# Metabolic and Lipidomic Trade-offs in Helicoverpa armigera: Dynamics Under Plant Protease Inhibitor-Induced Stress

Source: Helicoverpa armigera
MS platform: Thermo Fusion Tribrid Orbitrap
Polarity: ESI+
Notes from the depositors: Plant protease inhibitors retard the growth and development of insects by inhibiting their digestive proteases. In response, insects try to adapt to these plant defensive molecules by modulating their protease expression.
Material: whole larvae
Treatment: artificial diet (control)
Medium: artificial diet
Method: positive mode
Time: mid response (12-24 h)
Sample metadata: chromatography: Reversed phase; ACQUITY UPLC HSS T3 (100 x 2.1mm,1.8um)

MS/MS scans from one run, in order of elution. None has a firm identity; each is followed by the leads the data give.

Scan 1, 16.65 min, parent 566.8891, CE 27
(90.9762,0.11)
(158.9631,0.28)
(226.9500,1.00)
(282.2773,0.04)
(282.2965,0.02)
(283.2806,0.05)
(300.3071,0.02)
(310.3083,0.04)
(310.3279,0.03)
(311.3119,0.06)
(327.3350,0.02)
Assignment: Likely salt cluster ion: C8O8F12Na5+.

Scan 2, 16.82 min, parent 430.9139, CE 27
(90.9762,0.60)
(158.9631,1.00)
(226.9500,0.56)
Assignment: Likely inorganic or metal-containing ion.

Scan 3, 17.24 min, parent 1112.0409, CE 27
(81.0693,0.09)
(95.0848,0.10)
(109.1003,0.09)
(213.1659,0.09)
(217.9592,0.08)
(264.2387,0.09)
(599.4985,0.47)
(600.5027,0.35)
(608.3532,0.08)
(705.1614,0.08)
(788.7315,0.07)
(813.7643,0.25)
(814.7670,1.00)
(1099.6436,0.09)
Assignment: Ion formula probably C72H136NO6+.
